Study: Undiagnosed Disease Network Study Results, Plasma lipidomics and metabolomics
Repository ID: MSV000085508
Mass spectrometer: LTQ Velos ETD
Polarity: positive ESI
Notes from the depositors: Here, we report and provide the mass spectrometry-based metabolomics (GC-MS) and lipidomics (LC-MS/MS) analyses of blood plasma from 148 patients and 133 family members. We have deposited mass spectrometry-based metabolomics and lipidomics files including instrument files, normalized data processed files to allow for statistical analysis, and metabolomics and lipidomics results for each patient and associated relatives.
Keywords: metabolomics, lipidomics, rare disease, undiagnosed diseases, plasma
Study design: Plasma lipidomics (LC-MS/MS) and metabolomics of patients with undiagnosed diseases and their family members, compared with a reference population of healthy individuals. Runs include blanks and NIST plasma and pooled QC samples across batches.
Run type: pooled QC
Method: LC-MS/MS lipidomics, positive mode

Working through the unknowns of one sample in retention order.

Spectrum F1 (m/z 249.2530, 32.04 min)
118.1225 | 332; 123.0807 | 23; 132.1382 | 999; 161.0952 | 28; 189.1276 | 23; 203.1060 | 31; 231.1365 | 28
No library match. No confident formula. By mass alone: 132.1382 C7H18NO+, 118.1225 C6H16NO+.

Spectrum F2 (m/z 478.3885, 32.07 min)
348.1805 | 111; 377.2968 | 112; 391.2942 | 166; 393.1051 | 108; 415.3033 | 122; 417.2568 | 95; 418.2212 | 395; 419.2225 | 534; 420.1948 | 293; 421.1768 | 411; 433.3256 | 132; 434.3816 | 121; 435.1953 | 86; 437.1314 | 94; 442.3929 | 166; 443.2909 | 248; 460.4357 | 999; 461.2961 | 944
Best ion formula, uncertain: C29H52NO4+. A better scan would help confirm this.

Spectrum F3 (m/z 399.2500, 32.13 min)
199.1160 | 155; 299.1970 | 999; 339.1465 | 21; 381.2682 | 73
Likely Tri(butoxyethyl)phosphate, CCCCOCCOP(=O)(OCCOCCCC)OCCOCCCC (C18H39O7P, [M+H]+). A better scan would help confirm this.
Candidates for C18H39O7P [M+H]+, with the chance of each: Tri(butoxyethyl)phosphate, CCCCOCCOP(=O)(OCCOCCCC)OCCOCCCC: 0.85 | something else: 0.15

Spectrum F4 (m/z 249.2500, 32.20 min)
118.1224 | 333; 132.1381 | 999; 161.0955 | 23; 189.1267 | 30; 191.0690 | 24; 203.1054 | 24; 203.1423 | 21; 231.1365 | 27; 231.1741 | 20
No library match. No confident formula.

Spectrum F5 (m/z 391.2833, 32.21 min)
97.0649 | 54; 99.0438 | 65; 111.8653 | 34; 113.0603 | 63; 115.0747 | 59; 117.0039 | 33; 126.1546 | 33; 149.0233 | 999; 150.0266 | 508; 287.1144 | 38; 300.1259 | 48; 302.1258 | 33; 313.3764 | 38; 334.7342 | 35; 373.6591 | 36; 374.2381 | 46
Fragments: 149.0233 C8H5O3+, 99.0438 C5H7O2+. Likely formula C24H38O4 ([M+H]+, ion C24H39O4+).
Candidates for C24H38O4 [M+H]+, with the chance of each: Dioctyl Phthalate, CCCCCCCCOC(=O)c1ccccc1C(=O)OCCCCCCCC: 0.09 | Diisooctyl phthalate, CC(C)CCCCCOC(=O)c1ccccc1C(=O)OCCCCCC(C)C: 0.05 | Di-n-2-propylpentylphthalate, CCCC(CCC)COC(=O)c1ccccc1C(=O)OCC(CCC)CCC: 0.04 | something else: 0.82

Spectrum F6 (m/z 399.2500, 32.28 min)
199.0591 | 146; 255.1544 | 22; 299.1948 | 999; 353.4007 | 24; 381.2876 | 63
Composition C18H40O7P+; not identified further. A better scan would help confirm this. Much of the strong signal is not assigned to this ion.

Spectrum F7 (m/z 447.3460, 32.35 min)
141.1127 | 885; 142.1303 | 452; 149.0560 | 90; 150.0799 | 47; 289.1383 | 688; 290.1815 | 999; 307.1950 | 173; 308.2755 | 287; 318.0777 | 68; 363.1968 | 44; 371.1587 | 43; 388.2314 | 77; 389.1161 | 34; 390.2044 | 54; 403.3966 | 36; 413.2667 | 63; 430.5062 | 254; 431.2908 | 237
Best ion formula, uncertain: C28H47O4+. A better scan would help confirm this. Much of the strong signal is not assigned to this ion.

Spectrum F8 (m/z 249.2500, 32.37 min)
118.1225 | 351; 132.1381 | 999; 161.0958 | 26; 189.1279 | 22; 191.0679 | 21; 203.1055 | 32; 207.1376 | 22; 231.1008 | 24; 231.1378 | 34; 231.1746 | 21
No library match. No confident formula.

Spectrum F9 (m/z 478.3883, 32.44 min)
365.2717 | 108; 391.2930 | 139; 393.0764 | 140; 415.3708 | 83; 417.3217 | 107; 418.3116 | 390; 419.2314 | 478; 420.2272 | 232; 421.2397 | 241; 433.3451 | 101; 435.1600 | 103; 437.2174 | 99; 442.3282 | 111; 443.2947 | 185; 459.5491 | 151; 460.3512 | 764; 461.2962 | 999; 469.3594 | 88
Best ion formula, uncertain: C29H52NO4+. A better scan would help confirm this.

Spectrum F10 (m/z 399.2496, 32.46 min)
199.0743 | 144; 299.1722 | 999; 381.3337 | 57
Composition C18H40O7P+; not identified further. A better scan would help confirm this. Much of the strong signal is not assigned to this ion.

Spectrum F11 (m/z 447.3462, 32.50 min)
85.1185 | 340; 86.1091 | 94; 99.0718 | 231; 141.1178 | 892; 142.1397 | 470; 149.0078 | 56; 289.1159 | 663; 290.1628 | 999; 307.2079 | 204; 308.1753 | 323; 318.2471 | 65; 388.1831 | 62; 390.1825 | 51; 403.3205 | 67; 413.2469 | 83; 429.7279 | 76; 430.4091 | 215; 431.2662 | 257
Best ion formula, uncertain: C28H47O4+. A better scan would help confirm this. Much of the strong signal is not assigned to this ion.

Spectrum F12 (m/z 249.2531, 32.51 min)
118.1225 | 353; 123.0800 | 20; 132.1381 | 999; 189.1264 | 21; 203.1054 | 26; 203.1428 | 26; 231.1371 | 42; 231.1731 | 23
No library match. No confident formula. By mass alone: 132.1381 C7H18NO+, 118.1225 C6H16NO+.

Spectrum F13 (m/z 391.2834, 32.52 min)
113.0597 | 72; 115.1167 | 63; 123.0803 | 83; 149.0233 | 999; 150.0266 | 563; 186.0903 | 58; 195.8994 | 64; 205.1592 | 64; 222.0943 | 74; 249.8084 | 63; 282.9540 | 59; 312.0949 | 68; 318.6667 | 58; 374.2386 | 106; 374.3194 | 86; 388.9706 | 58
Peaks explained: 149.0233 C8H5O3+, 123.0803 C8H11O+, 113.0597 C6H9O2+. Likely formula C24H38O4 ([M+H]+, ion C24H39O4+). Likely class: Benzene and substituted derivatives.
Candidates for C24H38O4 [M+H]+, with the chance of each: Dioctyl Phthalate, CCCCCCCCOC(=O)c1ccccc1C(=O)OCCCCCCCC: 0.07 | Diisooctyl phthalate, CC(C)CCCCCOC(=O)c1ccccc1C(=O)OCCCCCC(C)C: 0.06 | Di-n-2-propylpentylphthalate, CCCC(CCC)COC(=O)c1ccccc1C(=O)OCC(CCC)CCC: 0.05 | something else: 0.82

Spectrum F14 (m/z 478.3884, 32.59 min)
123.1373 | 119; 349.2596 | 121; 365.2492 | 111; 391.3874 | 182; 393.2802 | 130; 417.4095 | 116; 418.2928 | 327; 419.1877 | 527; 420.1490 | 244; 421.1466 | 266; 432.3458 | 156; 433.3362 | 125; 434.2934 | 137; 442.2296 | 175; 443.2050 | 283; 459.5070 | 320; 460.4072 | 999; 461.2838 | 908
Best ion formula, uncertain: C29H52NO4+.

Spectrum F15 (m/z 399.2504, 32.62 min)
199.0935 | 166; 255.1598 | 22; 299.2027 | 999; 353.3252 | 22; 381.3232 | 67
Composition C18H40O7P+; not identified further. A better scan would help confirm this. Much of the strong signal is not assigned to this ion.
